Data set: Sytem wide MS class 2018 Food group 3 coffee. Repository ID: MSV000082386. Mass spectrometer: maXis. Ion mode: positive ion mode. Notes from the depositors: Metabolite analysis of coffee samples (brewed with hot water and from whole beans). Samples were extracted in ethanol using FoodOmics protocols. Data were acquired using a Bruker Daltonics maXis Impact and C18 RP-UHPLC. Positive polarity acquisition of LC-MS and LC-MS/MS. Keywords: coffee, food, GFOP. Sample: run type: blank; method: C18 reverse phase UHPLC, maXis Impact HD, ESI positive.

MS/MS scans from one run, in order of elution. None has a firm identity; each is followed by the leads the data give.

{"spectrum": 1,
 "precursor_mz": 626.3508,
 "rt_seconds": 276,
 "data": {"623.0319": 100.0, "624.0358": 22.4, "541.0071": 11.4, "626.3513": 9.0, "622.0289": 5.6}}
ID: Tentative composition C32H52NO11+. A better scan would help confirm this. Much of the strong signal is not assigned to this ion.

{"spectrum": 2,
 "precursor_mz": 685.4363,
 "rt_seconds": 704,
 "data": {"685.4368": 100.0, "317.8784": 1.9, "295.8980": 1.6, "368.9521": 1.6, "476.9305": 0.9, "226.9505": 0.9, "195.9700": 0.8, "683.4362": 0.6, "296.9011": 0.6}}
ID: Composition C42H63NaO4P+; not identified further. This ion alone may not settle the call.

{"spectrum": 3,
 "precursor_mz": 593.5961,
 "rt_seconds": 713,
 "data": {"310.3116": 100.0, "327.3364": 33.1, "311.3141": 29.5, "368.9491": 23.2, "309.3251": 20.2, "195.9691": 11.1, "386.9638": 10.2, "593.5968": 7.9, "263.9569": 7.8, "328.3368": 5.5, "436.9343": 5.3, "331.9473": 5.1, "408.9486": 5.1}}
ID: [M+H]+ of C38H76N2O2; probably CCCCCCCCCCCCCCCCCC(=O)NCCNC(=O)CCCCCCCCCCCCCCCCC or a near isomer. Class: Fatty Acyls. Confidence 0.74.
Fragment ions: m/z 309.3251 C20H41N2+ | m/z 310.3116 C20H40NO+ | m/z 327.3364 C20H43N2O+ | m/z 593.5968 C38H77N2O2+ (precursor)
Structure candidates for C38H76N2O2 [M+H]+, most likely first: CCCCCCCCCCCCCCCCCC(=O)NCCNC(=O)CCCCCCCCCCCCCCCCC (0.74) | other (0.26)
